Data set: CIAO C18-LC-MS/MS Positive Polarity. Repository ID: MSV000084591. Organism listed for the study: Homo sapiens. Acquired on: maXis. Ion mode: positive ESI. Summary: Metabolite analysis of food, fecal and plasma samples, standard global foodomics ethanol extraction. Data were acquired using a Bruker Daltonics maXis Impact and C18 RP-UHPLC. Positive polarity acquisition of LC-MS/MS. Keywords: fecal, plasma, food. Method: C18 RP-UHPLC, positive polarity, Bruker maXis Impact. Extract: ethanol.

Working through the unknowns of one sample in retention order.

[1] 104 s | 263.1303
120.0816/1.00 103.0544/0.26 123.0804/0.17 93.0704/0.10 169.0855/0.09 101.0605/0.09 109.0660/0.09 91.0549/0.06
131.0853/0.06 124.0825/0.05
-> By mass alone: 131.0853 C10H11+, 120.0816 C8H10N+, 103.0544 C8H7+, 101.0605 C5H9O2+, 93.0704 C7H9+, 91.0549 C7H7+.

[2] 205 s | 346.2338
206.1177/1.00 160.1127/0.53 [C11H14N+] 117.0708/0.43 [C9H9+] 187.1452/0.22 [C9H19N2O2+] 102.0549/0.22 [C4H8NO2+] 134.0965/0.19 [C9H12N+] 303.1693/0.18 86.0968/0.11 [C5H12N+]
91.0550/0.09 [C7H7+] 116.0720/0.07 136.0770/0.07 142.1235/0.06 [C8H16NO+] 101.0737/0.05 123.0448/0.05
-> C16H32N3O5+; most likely C16H31N3O5 as [M+H]+. No structure assigned. Likely class: Polypeptides. A better scan would help confirm this. Estimated probability 0.93.
Possible structures for C16H31N3O5 [M+H]+ (probability): Thr-Ile-Leu, CCC(C)C(NC(=O)C(N)C(C)O)C(=O)NC(CC(C)C)C(=O)O, p=0.09; Thr-Ile-Ile, CCC(C)C(NC(=O)C(NC(=O)C(N)C(C)O)C(C)CC)C(=O)O, p=0.07; Thr-Leu-Ile, CCC(C)C(NC(=O)C(CC(C)C)NC(=O)C(N)C(C)O)C(=O)O, p=0.05; Thr-Leu-Leu, CC(C)CC(NC(=O)C(CC(C)C)NC(=O)C(N)C(C)O)C(=O)O, p=0.04; not listed, p=0.75

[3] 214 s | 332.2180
173.1285/1.00 [C8H17N2O2+] 86.0970/0.43 [C5H12N+] 128.1086/0.14 157.0166/0.07 123.0810/0.07 87.0566/0.06 123.0412/0.06 132.1021/0.05 [C6H14NO2+]
174.1326/0.05 252.1126/0.05 84.0823/0.05 245.1845/0.04 91.0534/0.04 [C7H7+] 330.1981/0.04 136.0794/0.04
-> Tentatively Ser-Ile-Leu, CCC(C)C(NC(=O)C(N)CO)C(=O)NC(CC(C)C)C(=O)O or a related isomer (C15H29N3O5, [M+H]+). A better scan would help confirm this. Estimated probability 0.51.

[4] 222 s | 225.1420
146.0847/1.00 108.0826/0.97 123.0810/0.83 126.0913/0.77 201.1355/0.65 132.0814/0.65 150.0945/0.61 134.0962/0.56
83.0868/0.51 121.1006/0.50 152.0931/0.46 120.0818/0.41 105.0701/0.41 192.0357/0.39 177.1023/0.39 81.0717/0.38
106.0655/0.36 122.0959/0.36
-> By mass alone: 134.0962 C9H12N+, 122.0959 C8H12N+, 121.1006 C9H13+, 106.0655 C7H8N+, 105.0701 C8H9+.

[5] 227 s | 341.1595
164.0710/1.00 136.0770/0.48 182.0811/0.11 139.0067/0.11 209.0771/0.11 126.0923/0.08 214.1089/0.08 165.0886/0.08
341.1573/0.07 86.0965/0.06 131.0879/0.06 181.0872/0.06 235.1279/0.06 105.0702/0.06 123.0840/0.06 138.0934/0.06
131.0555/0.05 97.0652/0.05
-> By mass alone: 126.0923 C7H12NO+, 105.0702 C8H9+, 97.0652 C6H9O+, 86.0965 C5H12N+.

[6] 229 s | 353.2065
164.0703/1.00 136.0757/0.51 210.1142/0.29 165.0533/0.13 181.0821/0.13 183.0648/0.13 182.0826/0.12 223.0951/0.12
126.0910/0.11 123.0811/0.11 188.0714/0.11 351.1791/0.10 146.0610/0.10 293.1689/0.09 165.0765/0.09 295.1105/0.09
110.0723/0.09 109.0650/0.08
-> Candidate ion formulas, none certain: C18H29N2O5+ (score 0.09, explains 60%). By mass alone: 109.0650 C7H9O+.

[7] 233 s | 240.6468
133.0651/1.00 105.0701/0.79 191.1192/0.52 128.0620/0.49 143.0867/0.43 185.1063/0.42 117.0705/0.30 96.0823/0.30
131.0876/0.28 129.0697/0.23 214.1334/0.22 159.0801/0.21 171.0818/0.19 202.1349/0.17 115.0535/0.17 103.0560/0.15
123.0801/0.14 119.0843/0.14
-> No annotation.

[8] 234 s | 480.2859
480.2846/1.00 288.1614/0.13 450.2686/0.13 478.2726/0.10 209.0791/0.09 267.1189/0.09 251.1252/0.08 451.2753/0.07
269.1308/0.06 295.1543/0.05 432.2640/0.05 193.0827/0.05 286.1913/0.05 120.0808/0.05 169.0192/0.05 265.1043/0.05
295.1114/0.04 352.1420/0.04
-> Ion formula probably C28H38N3O4+.

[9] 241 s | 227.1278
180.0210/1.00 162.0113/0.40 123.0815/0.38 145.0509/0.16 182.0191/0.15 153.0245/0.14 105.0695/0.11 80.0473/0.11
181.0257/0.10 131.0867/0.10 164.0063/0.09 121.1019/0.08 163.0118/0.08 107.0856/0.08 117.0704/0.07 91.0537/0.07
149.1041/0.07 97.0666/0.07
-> Ion formula probably C12H19O4+. This spectrum alone may not be enough to confirm it. Much of the strong signal is not assigned to this ion.

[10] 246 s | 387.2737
205.1323/1.00 [C10H18N2NaO+] 178.1212/0.20 [C9H17NNaO+] 123.0435/0.14 206.1342/0.12 353.1435/0.08 123.0812/0.08 255.1201/0.08 120.0809/0.07 [C8H10N+]
240.0543/0.07 297.1360/0.07 193.1271/0.07 141.0901/0.07 305.0727/0.07 347.1259/0.07 365.1362/0.07 183.0633/0.06
180.1013/0.06 [C10H14NO2+] 222.0422/0.06
-> The ion is C20H36N4NaO2+. A better scan would help confirm this. Estimated probability 0.96.

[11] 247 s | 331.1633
331.1634/1.00 125.0599/0.12 [C7H9O2+] 329.1575/0.12 123.0424/0.10 139.0752/0.10 [C8H11O2+] 255.1198/0.10 206.0778/0.09 169.0864/0.07 [C9H13O3+]
95.0853/0.07 [C7H11+] 183.0647/0.06 [C9H11O4+] 101.0628/0.06 109.0629/0.06 [C5H10NaO+] 275.1244/0.06 210.1160/0.06 [C14H14N2+•] 165.0563/0.05 137.0569/0.05
153.0563/0.05 175.0291/0.05
-> C16H24N2NaO4+; most likely C16H24N2O4 as [M+Na]+. No structure assigned. Estimated probability 0.73.

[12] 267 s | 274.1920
274.1917/1.00 [precursor] 257.1644/0.20 [C16H21N2O+ (loss of NH3)] 191.1177/0.17 [C11H15N2O+ (loss of C5H9N)] 185.1082/0.15 [C12H13N2+ (loss of C4H11NO)] 202.1343/0.13 [C12H16N3+ (loss of C4H8O)] 272.1762/0.12 150.0914/0.06 [C9H12NO+] 258.1698/0.04
211.1249/0.03 133.0769/0.03 [C8H9N2+] 192.1197/0.03 186.1108/0.02 217.1321/0.02 173.0986/0.02 119.0630/0.02 111.0803/0.02 [C7H11O+]
123.0811/0.02 113.0583/0.02
-> Tentatively 1-(2-ethoxyethyl)-2-piperidin-4-ylbenzimidazole, CCOCCn1c(C2CCNCC2)nc2ccccc21 or a related isomer (C16H23N3O, [M+H]+). Estimated probability 0.51.
Possible structures for C16H23N3O [M+H]+ (probability): 1-(2-ethoxyethyl)-2-piperidin-4-ylbenzimidazole, CCOCCn1c(C2CCNCC2)nc2ccccc21, p=0.37; not listed, p=0.63

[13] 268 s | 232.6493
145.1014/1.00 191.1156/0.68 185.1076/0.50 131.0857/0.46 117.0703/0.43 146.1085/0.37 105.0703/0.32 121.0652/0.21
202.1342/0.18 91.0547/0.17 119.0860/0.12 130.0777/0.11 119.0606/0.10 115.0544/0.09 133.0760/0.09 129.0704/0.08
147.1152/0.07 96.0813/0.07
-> Unknown.

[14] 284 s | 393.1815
210.1125/1.00 [C11H16NO3+] 222.0912/0.99 [C15H12NO+] 393.1833/0.58 [precursor] 194.0975/0.42 [C14H12N+] 100.0758/0.36 [C5H10NO+] 166.0858/0.34 [C9H12NO2+] 184.0739/0.26 [C9H12O4+•] 192.1036/0.25
196.0770/0.23 [C13H10NO+] 283.1458/0.21 [C17H19N2O2+] 183.0689/0.17 [C12H9NO+•] 211.1164/0.15 223.0946/0.14 209.0773/0.11 123.0797/0.10 256.1195/0.10
237.1091/0.08 195.1001/0.06
-> Tentatively Oc1ccccc1OCCNCC(O)COc1cccc2[nH]c3ccccc3c12 (C23H24N2O4, [M+H]+). Likely class: Indoles and derivatives. Estimated probability 0.68.
Possible structures for C23H24N2O4 [M+H]+ (probability): Oc1ccccc1OCCNCC(O)COc1cccc2[nH]c3ccccc3c12, p=0.68; not listed, p=0.32

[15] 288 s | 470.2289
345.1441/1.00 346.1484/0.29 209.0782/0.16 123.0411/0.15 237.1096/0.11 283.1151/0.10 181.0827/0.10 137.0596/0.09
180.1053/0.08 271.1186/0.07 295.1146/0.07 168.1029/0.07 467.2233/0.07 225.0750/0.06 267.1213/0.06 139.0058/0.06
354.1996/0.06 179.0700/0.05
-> By mass alone: 168.1029 C9H14NO2+.

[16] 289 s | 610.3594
610.3597/1.00 [precursor] 317.1502/0.29 [C17H21N2O4+] 303.1713/0.27 [C17H23N2O3+] 168.1024/0.23 [C9H14NO2+] 301.1557/0.10 [C17H21N2O3+] 315.1355/0.07 [C17H19N2O4+] 485.2763/0.06 [C26H37N4O5+] 318.1526/0.06
468.2491/0.05 [C26H34N3O5+] 123.0417/0.05 304.1717/0.04 302.1584/0.04 593.3291/0.03 344.1732/0.03 [C17H22N5O3+] 275.1756/0.03 [C16H23N2O2+] 209.0794/0.03
126.0924/0.03 [C7H12NO+] 180.1071/0.03
-> C33H48N5O6+; most likely C33H44N4O6 as [M+NH4]+. No structure assigned. A better scan would help confirm this. Estimated probability 0.80.
Possible structures for C33H44N4O6 [M+NH4]+ (probability): Urobilinogen, CCC1=C(C)C(Cc2[nH]c(Cc3[nH]c(CC4NC(=O)C(C)=C4CC)c(C)c3CCC(=O)O)c(CCC(=O)O)c2C)NC1=O, p=0.33; CCC1=C(C)C(Cc2[nH]c(Cc3[nH]c(CC4NC(=O)C(CC)=C4C)c(C)c3CCC(=O)O)c(CCC(=O)O)c2C)NC1=O, p=0.03; not listed, p=0.64

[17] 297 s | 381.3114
346.2724/1.00 363.3003/0.90 [C22H39N2O2+ (loss of H2O)] 229.1950/0.51 72.0806/0.36 [C4H10N+] 95.0857/0.34 [C7H11+] 187.1116/0.29 [C13H15O+] 257.1916/0.29 147.0824/0.27
328.2648/0.27 [C22H34NO+ (loss of 2 H2O + NH3)] 131.0857/0.25 [C10H11+] 93.0698/0.24 [C7H9+] 300.2308/0.22 109.1017/0.21 [C8H13+] 292.2289/0.20 [C18H30NO2+ (loss of C4H11NO)] 98.0622/0.19 133.1005/0.19 [C10H13+]
121.1028/0.18 105.0696/0.18 [C8H9+]
-> C22H41N2O3+; most likely C22H40N2O3 as [M+H]+. No structure assigned. Estimated probability 0.80.
Possible structures for C22H40N2O3 [M+H]+ (probability): CCCCCC(O)C=CC1CCC(=O)C1CCCCC(=O)NCCCCN (in silico), p=0.13; not listed, p=0.87

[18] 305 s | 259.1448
231.1494/1.00 [C14H19N2O+ (loss of CO)] 189.1014/0.31 259.1446/0.27 [precursor] 216.1299/0.24 123.0811/0.18 214.1210/0.17 203.1528/0.17 122.0625/0.17
188.1283/0.17 229.0981/0.14 [C13H13N2O2+ (loss of C2H6)] 187.0867/0.13 [C11H11N2O+ (loss of C4H8O)] 187.1231/0.12 [C12H15N2+ (loss of C3H4O2)] 159.1030/0.11 203.1171/0.11 232.1519/0.11 174.1163/0.10 [C11H14N2+•]
119.0854/0.10 [C9H11+] 199.0988/0.09
-> Ion formula probably C15H19N2O2+. Estimated probability 0.52.

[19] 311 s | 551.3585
426.2753/1.00 [C25H36N3O3+] 301.1894/0.75 300.1831/0.70 [C18H24N2O2+•] 551.3570/0.54 [precursor] 299.1760/0.38 [C18H23N2O2+] 427.2795/0.30 549.3432/0.21 425.2677/0.16
302.1913/0.15 424.2589/0.09 [C25H34N3O3+] 123.0432/0.09 197.0784/0.08 126.0937/0.07 267.1181/0.06 [C21H15+] 166.0882/0.05 180.1069/0.05
428.2817/0.04 303.1975/0.04
-> Ion formula probably C32H47N4O4+. Estimated probability 0.50.

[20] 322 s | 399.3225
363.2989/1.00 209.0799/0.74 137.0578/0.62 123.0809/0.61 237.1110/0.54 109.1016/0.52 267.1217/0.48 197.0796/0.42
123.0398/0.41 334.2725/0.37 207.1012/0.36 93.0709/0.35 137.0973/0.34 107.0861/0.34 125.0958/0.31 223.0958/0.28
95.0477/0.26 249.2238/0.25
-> By mass alone: 109.1016 C8H13+, 107.0861 C8H11+.

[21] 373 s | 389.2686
147.1176/1.00 [C11H15+] 145.1004/0.89 [C11H13+] 325.2527/0.86 [C23H33O+ (loss of CH2O2 + H2O)] 309.2583/0.50 [C23H33+ (loss of CH4O4)] 213.1638/0.48 [C16H21+] 159.1174/0.38 [C12H15+] 355.2650/0.35 199.1494/0.34 [C15H19+]
307.2415/0.31 [C23H31+ (loss of CH6O4)] 353.2494/0.28 [C24H33O2+ (loss of 2 H2O)] 211.1473/0.22 149.1318/0.22 [C11H17+] 161.1331/0.21 [C12H17+] 119.0860/0.20 [C9H11+] 326.2568/0.20 335.2381/0.20 [C24H31O+ (loss of 3 H2O)]
133.1019/0.20 [C10H13+] 157.1012/0.20 [C12H13+]
-> Tentatively 3,12-Diketocholanic acid, CC(CCC(=O)O)C1CCC2C3CCC4CC(=O)CCC4(C)C3CC(=O)C12C (C24H36O4, [M+H]+). Estimated probability 0.66.
Possible structures for C24H36O4 [M+H]+ (probability): 3,12-Diketocholanic acid, CC(CCC(=O)O)C1CCC2C3CCC4CC(=O)CCC4(C)C3CC(=O)C12C, p=0.66; 7,12-Dioxo-5beta-cholan-24-oic acid, CC(CCC(=O)O)C1CCC2C3C(=O)CC4CCCCC4(C)C3CC(=O)C12C, p=0.03; not listed, p=0.31

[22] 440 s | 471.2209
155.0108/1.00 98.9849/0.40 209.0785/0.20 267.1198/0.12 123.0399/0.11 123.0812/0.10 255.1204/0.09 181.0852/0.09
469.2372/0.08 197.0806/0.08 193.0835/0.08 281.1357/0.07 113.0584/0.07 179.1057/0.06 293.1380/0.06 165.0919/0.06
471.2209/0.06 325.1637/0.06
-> By mass alone: 165.0919 C10H13O2+.

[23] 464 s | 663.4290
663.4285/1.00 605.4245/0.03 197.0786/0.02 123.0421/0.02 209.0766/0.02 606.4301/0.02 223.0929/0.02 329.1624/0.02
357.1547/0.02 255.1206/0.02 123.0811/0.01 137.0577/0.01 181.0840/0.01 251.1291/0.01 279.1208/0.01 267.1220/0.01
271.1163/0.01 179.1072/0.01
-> Unknown.

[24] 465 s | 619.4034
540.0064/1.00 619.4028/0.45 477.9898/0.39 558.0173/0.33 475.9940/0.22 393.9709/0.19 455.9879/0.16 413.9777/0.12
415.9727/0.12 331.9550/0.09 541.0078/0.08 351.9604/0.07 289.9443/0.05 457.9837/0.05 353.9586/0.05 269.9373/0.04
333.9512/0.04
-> Ion formula probably C30H60NaO11+. Much of the strong signal is not assigned to this ion.

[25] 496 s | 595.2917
595.2917/1.00 [precursor] 535.2712/0.29 [C33H35N4O3+ (loss of C2H4O2)] 536.2743/0.13 123.0431/0.07 580.2703/0.05 [C34H36N4O5+•] 137.0575/0.04 209.0807/0.04 223.0956/0.04 [C10H13N3O3+•]
463.2486/0.04 123.0816/0.04 462.2424/0.04 [C32H32NO2+] 593.3176/0.04 237.1109/0.04 323.1473/0.03 [C15H21N3O5+•] 581.2723/0.03 181.0824/0.03
277.1372/0.03 195.1013/0.03
-> Ion formula probably C35H39N4O5+. Estimated probability 0.56.
